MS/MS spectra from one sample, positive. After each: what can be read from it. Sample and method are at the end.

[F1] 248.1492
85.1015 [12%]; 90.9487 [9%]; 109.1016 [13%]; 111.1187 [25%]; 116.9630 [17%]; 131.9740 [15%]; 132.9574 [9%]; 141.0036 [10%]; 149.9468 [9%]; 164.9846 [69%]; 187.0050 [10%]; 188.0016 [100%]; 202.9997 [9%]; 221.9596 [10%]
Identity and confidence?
Unassigned. Observed at 390 s.

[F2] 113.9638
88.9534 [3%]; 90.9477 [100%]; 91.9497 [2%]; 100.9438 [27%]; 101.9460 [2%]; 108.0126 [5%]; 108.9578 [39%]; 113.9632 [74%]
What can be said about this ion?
Likely inorganic or metal-containing ion. Observed at 391 s.

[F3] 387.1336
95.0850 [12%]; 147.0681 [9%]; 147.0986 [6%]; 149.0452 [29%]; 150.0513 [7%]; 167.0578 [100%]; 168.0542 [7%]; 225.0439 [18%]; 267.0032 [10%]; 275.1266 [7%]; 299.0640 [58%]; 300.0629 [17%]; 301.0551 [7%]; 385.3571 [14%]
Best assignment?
Likely siloxane background ion. This scan alone may not settle the call. Observed at 393 s.

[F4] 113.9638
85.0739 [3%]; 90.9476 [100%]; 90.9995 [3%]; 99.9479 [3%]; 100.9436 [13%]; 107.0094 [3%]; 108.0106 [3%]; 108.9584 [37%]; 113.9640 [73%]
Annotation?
Probably not a sample metabolite as such: iron adduct ion, FeC2H4NO+. Observed at 394 s.

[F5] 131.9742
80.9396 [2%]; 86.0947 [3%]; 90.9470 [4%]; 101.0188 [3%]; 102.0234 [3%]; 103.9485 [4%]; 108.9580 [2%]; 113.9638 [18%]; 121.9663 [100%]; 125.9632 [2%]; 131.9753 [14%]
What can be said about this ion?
Probably not a sample metabolite as such: iron adduct ion, FeC2H6NO2+. Observed at 394 s.

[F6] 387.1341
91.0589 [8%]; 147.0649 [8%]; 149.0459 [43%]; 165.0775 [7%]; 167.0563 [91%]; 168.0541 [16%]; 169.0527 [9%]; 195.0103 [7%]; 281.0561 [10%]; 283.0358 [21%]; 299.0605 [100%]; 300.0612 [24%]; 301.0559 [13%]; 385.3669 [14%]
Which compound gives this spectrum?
Likely siloxane background ion. Observed at 395 s.

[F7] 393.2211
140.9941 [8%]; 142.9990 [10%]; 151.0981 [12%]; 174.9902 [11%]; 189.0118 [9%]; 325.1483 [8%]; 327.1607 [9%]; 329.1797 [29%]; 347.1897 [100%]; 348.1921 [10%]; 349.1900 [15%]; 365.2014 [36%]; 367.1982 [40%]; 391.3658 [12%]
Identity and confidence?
No annotation. Observed at 397 s.

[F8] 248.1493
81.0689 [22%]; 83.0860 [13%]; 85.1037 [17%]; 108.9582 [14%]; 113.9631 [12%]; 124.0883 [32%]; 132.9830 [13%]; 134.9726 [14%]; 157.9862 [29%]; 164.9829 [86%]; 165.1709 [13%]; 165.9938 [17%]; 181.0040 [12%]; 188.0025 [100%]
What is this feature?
No annotation. Observed at 397 s.

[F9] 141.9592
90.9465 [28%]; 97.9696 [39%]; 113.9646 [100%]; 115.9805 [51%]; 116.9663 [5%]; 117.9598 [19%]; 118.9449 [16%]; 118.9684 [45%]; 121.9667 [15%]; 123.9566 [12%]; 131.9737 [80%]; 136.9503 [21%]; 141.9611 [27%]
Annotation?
Likely inorganic or metal-containing ion. Observed at 397 s.

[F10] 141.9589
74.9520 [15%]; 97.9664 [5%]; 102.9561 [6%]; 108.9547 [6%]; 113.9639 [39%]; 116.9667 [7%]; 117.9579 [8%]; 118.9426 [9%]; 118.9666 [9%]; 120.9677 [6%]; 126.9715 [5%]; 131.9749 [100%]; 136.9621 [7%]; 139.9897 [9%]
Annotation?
Likely inorganic or metal-containing ion. Observed at 398 s.

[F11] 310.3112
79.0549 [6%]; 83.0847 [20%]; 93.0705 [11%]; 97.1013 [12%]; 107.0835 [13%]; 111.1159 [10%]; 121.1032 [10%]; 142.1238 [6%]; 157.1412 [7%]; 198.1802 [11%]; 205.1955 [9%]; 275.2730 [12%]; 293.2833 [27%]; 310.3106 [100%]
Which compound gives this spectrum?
A weak lead: FA 20:1 amide, C20H39NO, [M+H]+. Observed at 400 s.

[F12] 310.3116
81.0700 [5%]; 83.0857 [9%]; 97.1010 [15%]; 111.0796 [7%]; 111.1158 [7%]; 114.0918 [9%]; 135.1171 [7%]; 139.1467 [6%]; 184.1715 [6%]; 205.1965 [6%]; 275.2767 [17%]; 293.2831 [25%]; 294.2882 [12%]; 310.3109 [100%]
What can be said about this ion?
Probably FA 20:1 amide, C20H39NO, as [M+H]+. Observed at 402 s.

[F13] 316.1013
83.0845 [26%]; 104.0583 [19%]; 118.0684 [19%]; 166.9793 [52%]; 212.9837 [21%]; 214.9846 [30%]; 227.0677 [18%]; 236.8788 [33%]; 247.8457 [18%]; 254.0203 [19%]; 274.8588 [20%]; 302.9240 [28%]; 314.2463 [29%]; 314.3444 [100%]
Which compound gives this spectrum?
No confident match or formula. Observed at 404 s.

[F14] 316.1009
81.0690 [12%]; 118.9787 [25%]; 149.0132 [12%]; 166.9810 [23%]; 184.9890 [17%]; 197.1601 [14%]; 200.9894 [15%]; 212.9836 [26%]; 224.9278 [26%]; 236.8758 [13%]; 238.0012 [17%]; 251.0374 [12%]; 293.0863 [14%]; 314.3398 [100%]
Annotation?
Unassigned. Observed at 405 s.

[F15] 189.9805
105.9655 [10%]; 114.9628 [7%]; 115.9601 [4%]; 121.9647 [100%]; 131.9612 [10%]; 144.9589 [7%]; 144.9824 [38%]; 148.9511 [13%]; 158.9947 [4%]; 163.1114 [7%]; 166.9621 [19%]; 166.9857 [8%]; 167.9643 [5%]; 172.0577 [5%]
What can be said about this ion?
Likely inorganic or metal-containing ion. This scan alone may not settle the call. Observed at 406 s.

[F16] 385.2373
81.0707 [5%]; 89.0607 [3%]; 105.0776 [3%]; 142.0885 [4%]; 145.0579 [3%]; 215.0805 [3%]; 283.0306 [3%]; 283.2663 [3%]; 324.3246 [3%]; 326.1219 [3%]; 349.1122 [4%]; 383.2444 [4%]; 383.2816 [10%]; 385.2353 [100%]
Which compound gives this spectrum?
Unassigned. Observed at 407 s.

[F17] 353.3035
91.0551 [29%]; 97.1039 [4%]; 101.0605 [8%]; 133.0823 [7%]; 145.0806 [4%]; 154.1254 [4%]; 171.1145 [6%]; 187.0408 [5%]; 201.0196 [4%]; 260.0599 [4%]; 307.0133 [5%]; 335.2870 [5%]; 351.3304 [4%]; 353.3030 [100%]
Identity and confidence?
Unassigned. Observed at 410 s.

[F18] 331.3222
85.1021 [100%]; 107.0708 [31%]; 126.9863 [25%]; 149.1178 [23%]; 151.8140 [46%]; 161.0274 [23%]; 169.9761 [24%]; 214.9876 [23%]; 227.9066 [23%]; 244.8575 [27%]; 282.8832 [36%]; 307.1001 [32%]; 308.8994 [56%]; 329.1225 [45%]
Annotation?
Unknown. Observed at 410 s.

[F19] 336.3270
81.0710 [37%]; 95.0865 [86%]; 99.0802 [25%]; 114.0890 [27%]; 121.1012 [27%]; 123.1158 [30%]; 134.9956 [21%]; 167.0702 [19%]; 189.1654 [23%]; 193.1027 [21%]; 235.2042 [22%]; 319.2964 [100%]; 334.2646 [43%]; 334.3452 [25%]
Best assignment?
No confident match or formula. Observed at 411 s.

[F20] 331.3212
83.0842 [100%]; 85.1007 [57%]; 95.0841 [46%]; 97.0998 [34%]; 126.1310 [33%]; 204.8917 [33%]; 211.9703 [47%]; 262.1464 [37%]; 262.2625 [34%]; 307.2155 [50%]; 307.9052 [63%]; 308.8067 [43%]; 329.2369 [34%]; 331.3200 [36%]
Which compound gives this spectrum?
Best ion formula, uncertain: C20H43O3+. Much of the strong signal is not assigned to this ion. Observed at 411 s.

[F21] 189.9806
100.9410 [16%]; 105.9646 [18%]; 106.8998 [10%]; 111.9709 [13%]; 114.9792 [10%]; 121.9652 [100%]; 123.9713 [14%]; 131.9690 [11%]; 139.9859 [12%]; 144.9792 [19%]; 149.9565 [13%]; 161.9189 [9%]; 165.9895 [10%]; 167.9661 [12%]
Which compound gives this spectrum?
Likely inorganic or metal-containing ion. This scan alone may not settle the call. Observed at 413 s.

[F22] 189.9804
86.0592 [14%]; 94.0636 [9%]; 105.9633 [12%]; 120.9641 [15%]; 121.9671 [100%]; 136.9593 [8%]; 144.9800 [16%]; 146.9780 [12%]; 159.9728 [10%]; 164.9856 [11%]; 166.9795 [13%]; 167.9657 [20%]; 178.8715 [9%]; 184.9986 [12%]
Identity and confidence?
Likely inorganic or metal-containing ion. This scan alone may not settle the call. Observed at 413 s.

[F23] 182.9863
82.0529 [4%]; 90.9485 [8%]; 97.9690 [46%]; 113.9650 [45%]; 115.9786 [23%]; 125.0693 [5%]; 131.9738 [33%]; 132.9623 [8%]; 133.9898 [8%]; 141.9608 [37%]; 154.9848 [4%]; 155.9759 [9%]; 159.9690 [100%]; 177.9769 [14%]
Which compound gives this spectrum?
Likely inorganic or metal-containing ion. Observed at 415 s.

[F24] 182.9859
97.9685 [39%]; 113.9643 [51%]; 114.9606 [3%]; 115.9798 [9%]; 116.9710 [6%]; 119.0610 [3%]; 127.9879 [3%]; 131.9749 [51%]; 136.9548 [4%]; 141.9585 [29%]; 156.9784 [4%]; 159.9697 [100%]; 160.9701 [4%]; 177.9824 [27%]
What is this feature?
Likely inorganic or metal-containing ion. Observed at 416 s.

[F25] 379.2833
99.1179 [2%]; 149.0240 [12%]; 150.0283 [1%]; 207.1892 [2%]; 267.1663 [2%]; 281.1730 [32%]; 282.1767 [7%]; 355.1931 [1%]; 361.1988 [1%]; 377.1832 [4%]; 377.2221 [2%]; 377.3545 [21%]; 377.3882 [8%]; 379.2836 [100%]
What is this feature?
Best ion formula, uncertain: C21H40NaO4+. Another ion of the same compound would help confirm this. Observed at 417 s.

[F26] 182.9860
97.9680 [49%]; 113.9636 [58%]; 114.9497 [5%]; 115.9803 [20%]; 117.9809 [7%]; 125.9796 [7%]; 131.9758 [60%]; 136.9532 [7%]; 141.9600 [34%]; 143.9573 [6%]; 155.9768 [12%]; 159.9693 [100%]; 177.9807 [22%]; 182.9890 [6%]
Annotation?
Likely inorganic or metal-containing ion. Observed at 417 s.

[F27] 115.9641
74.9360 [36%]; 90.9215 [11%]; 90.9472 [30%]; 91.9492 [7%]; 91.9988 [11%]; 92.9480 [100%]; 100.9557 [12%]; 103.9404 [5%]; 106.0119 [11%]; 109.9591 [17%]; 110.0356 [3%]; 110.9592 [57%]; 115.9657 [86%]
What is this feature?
Probably not a sample metabolite as such: nickel adduct ion, NiC2H4NO+. Observed at 417 s.

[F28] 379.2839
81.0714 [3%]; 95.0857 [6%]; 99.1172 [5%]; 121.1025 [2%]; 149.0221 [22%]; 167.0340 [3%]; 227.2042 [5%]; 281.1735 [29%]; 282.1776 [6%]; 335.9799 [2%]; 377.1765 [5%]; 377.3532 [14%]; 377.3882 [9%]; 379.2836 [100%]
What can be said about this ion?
The ion is C21H40NaO4+. Another ion of the same compound would help confirm this. Observed at 418 s.

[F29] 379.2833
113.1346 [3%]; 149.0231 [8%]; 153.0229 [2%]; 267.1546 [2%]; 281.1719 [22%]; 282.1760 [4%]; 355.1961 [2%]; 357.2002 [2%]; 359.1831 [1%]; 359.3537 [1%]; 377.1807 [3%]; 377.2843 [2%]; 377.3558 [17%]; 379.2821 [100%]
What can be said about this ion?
The ion is C21H40NaO4+. Another ion of the same compound would help confirm this. Observed at 418 s.

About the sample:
Mass spectrometer: maXis
Run type: blank
Project: AMG 500 09202016
